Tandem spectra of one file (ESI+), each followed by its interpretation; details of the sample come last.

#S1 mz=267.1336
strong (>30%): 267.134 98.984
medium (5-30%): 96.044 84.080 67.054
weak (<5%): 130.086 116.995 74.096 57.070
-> Small ions: 96.044 C5H6NO+, 84.080 C5H10N+, 67.054 C5H7+. No formula scored well. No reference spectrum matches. It comes off at 9.3 min.

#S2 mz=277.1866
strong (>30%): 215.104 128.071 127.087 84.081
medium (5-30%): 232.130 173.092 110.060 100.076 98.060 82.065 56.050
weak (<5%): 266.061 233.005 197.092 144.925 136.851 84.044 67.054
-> Small ions: 173.092 C7H13N2O3+, 128.071 C6H10NO2+, 127.087 C6H11N2O+, 110.060 C6H8NO+, 100.076 C5H10NO+, 98.060 C5H8NO+, 84.081 C5H10N+, 82.065 C5H8N+, 56.050 C3H6N+. No formula scored well. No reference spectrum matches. It comes off at 9.3 min.

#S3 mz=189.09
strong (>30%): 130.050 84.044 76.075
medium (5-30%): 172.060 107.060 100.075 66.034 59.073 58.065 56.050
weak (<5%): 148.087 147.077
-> Small ions: 66.034 C4H4N+, 58.065 C3H8N+, 56.050 C3H6N+. No formula scored well. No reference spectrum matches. It comes off at 9.3 min.

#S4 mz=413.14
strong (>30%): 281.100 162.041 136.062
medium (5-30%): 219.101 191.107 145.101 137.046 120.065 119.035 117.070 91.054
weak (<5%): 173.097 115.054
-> Small ions: 162.041 C6H4N5O+, 137.046 C5H5N4O+, 136.062 C5H6N5+, 120.065 C4H10NO3+, 119.035 C5H3N4+, 117.070 C9H9+, 91.054 C7H7+. No formula scored well. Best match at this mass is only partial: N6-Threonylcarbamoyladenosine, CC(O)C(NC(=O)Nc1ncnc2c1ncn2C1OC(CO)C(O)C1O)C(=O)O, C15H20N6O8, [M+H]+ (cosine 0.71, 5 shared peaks). It comes off at 9.3 min.

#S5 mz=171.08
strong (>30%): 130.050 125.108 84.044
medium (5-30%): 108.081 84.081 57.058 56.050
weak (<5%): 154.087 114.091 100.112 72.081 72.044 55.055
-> Small ions: 108.081 C7H10N+. No formula scored well. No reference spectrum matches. It comes off at 9.4 min.

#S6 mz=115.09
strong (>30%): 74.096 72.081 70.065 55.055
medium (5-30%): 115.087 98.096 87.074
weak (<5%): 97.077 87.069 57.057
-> No formula scored well. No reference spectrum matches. It comes off at 9.4 min.

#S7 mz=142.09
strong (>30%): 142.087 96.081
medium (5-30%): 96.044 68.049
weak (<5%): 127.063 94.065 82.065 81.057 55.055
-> No formula scored well. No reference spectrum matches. It comes off at 9.3 min.

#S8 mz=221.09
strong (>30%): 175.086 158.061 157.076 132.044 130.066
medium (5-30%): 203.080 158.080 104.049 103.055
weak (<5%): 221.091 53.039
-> Small ions: 157.076 C10H9N2+, 104.049 C7H6N+. No formula scored well. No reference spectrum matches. It comes off at 9.3 min.

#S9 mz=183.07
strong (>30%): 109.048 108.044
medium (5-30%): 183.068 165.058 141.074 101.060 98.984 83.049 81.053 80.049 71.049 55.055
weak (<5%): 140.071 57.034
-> Small ions: 108.044 C6H6NO+, 80.049 C5H6N+. No formula scored well. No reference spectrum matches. It comes off at 9.3 min.

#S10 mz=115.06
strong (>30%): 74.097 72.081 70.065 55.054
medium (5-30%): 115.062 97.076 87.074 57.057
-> No formula scored well. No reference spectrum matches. It comes off at 9.4 min.

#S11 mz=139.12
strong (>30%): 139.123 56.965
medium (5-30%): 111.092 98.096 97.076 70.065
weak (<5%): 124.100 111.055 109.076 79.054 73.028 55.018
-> No formula scored well. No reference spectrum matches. It comes off at 9.4 min.

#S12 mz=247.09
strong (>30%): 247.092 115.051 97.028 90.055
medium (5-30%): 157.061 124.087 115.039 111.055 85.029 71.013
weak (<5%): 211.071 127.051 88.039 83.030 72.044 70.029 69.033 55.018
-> Small ions: 124.087 C6H10N3+, 111.055 C5H7N2O+, 90.055 C3H8NO2+, 88.039 C3H6NO2+, 72.044 C3H6NO+, 70.029 C3H4NO+, 69.033 C4H5O+, 55.018 C3H3O+. No formula scored well. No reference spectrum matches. It comes off at 9.3 min.

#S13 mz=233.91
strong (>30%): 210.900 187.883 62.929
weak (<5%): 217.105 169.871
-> Reads as inorganic or metal-containing ion. It comes off at 9.3 min.

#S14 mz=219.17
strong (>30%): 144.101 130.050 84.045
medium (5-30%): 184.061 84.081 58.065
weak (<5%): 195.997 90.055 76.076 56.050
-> Small ions: 84.081 C5H10N+, 58.065 C3H8N+. No formula scored well. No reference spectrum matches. It comes off at 9.3 min.

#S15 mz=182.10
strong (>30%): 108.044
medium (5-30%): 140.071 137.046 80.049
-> Small ions: 80.049 C5H6N+. No formula scored well. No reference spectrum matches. It comes off at 9.3 min.

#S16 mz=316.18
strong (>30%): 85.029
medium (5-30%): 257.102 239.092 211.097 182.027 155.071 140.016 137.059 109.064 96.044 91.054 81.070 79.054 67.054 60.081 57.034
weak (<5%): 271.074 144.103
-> Small ions: 109.064 C7H9O+, 96.044 C5H6NO+, 91.054 C7H7+, 85.029 C4H5O2+, 81.070 C6H9+, 79.054 C6H7+, 67.054 C5H7+, 60.081 C3H10N+, 57.034 C3H5O+. No formula scored well. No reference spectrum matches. It comes off at 9.4 min.

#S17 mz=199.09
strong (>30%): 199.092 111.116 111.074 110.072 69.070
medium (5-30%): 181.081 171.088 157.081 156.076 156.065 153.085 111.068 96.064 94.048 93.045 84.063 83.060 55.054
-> Ion formula C8H12N3O3+; adduct and structure open. What was isolated is the M+1 isotope of that ion. It comes off at 9.4 min.

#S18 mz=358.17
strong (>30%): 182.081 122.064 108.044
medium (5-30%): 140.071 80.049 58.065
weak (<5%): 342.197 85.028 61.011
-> Small ions: 108.044 C6H6NO+, 80.049 C5H6N+, 58.065 C3H8N+. No formula scored well. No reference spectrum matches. It comes off at 9.4 min.

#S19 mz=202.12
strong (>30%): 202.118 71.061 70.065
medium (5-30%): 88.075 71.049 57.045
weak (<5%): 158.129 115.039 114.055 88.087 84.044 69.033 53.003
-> Small ions: 88.075 C4H10NO+, 71.061 C3H7N2+, 71.049 C4H7O+, 70.065 C4H8N+, 57.045 C2H5N2+. No formula scored well. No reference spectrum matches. It comes off at 9.3 min.

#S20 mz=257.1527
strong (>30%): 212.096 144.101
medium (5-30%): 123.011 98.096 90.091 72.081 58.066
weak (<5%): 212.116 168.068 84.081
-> Small ions: 98.096 C6H12N+, 90.091 C4H12NO+, 72.081 C4H10N+, 58.066 C3H8N+. No formula scored well. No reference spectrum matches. It comes off at 9.4 min.

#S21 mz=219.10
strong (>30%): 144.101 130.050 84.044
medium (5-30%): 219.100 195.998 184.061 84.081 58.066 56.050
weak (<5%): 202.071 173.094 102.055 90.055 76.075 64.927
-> Small ions: 84.081 C5H10N+, 84.044 C4H6NO+, 58.066 C3H8N+, 56.050 C3H6N+. No formula scored well. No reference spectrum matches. It comes off at 9.3 min.

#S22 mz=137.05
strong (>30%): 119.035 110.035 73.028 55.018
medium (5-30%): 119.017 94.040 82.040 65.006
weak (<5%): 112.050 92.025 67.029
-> No formula scored well. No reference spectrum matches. It comes off at 9.3 min.

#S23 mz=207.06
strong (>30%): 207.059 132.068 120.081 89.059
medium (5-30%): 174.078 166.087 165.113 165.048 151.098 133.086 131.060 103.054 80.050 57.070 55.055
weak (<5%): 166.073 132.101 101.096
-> Small ions: 131.060 C8H7N2+, 120.081 C8H10N+, 103.054 C8H7+, 80.050 C5H6N+, 55.055 C4H7+. No formula scored well. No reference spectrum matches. It comes off at 9.3 min.

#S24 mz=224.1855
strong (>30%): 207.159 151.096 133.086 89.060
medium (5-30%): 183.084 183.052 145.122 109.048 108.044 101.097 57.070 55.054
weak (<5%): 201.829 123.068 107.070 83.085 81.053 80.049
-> No formula scored well. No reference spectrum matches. It comes off at 9.4 min.

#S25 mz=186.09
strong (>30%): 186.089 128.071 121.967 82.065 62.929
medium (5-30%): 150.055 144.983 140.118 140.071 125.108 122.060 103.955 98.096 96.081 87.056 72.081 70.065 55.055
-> Small ions: 122.060 C7H8NO+, 98.096 C6H12N+, 96.081 C6H10N+, 82.065 C5H8N+, 72.081 C4H10N+, 70.065 C4H8N+, 55.055 C4H7+. No formula scored well. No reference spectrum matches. It comes off at 9.4 min.

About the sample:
Organism: Homo sapiens
Mass spectrometer: Q Exactive
Material: urine
Extract: chloroform/methanol/water (1:3:1)
Clinical group: resistant hypertension patients
Method: pHILIC, Q Exactive, positive mode MS/MS
Smoking: NonSmoker
Project: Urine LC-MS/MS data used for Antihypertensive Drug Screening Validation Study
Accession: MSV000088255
